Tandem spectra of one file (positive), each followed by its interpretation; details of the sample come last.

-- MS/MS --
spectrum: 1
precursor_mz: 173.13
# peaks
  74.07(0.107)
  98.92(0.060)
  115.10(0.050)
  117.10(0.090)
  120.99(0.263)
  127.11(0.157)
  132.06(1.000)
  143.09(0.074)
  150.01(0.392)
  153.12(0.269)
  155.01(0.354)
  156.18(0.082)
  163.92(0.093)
Ion formula probably C8H17N2O2+. Another ion of the same compound would help confirm this. RT 758 s. Energy setting: 35.

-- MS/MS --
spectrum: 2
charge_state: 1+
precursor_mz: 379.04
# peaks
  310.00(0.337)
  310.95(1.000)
Likely inorganic or metal-containing ion. A better scan would help confirm this. Estimated probability 0.78. RT 659 s. Energy setting: 35.

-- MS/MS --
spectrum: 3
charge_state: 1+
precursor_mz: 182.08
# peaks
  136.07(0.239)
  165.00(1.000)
Composition C9H12NO3+; not identified further. A better scan would help confirm this. RT 747 s. Energy setting: 35.

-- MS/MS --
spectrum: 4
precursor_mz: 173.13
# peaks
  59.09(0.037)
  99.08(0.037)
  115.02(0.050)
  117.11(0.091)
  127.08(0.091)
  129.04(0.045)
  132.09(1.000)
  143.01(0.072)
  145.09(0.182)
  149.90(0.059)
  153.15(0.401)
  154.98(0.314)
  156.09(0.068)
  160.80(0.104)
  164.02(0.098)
Ion formula probably C8H17N2O2+. Another ion of the same compound would help confirm this. RT 726 s. Energy setting: 35.

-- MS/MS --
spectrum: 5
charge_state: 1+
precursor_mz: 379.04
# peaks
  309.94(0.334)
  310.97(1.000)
Likely inorganic or metal-containing ion. A better scan would help confirm this. Estimated probability 0.78. RT 667 s. Energy setting: 35.

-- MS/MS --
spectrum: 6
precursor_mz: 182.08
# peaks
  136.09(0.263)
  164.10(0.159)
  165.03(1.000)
Ion formula probably C9H12NO3+. A better scan would help confirm this. RT 699 s. Energy setting: 35.

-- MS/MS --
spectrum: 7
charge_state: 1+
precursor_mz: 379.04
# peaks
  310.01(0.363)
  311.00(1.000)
Likely inorganic or metal-containing ion. A better scan would help confirm this. Estimated probability 0.78. RT 674 s. Energy setting: 35.

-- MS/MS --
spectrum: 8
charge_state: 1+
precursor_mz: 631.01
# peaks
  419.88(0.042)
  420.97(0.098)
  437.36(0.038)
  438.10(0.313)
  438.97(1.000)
Likely inorganic or metal-containing ion. A better scan would help confirm this. Estimated probability 0.78. RT 628 s. Energy setting: 35.

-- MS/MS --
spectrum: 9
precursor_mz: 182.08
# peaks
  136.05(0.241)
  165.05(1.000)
Composition C9H12NO3+; not identified further. A better scan would help confirm this. RT 745 s. Energy setting: 35.

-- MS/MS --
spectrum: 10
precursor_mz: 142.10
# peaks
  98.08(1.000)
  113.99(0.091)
Ion formula probably C6H12N3O+. RT 837 s. Energy setting: 35.

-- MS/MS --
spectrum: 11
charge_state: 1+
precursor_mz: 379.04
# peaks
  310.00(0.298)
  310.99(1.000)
Likely inorganic or metal-containing ion. A better scan would help confirm this. Estimated probability 0.78. RT 669 s. Energy setting: 35.

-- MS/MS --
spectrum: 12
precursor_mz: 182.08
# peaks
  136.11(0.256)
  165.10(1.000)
Composition C9H12NO3+; not identified further. A better scan would help confirm this. RT 742 s. Energy setting: 35.

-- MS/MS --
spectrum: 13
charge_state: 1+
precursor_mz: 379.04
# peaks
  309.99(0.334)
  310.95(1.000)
Likely inorganic or metal-containing ion. A better scan would help confirm this. Estimated probability 0.78. RT 663 s. Energy setting: 35.

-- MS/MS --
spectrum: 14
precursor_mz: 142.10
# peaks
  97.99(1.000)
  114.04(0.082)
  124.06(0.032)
Ion formula probably C6H12N3O+. A better scan would help confirm this. RT 815 s. Energy setting: 35.

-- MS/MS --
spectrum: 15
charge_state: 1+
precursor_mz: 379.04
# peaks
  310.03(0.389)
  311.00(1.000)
Likely inorganic or metal-containing ion. A better scan would help confirm this. Estimated probability 0.78. RT 853 s. Energy setting: 35.

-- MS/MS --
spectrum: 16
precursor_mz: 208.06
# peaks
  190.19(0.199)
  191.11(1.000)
Ion formula probably C10H11ClN3+. A better scan would help confirm this. RT 722 s. Energy setting: 35.

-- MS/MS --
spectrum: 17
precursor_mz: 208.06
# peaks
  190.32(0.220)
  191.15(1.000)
Ion formula probably C10H11ClN3+. A better scan would help confirm this. RT 724 s. Energy setting: 35.

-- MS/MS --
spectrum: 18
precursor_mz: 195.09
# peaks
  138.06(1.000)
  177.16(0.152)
Ion formula probably C8H11N4O2+. A better scan would help confirm this. RT 650 s. Energy setting: 35.

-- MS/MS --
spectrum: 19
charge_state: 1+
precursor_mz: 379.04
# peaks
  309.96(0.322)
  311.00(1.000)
Likely inorganic or metal-containing ion. A better scan would help confirm this. Estimated probability 0.78. RT 672 s. Energy setting: 35.

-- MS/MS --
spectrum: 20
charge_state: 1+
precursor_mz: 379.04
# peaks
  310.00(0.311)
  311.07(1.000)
Likely inorganic or metal-containing ion. A better scan would help confirm this. Estimated probability 0.78. RT 655 s. Energy setting: 35.

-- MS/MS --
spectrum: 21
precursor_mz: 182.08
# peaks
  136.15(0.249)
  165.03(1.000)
Composition C9H12NO3+; not identified further. A better scan would help confirm this. RT 743 s. Energy setting: 35.

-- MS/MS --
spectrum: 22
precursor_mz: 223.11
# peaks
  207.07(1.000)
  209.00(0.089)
Ion formula probably C11H15N2O3+. Another ion of the same compound would help confirm this. RT 747 s. Energy setting: 35.

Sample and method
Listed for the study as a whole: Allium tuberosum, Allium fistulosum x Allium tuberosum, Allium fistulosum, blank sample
Mass spectrometer: LTQ-FT (Thermo Fisher Scientific)
This injection: tissue: leaf; cultivar: Kinumidori; organism: Allium tuberosum
Data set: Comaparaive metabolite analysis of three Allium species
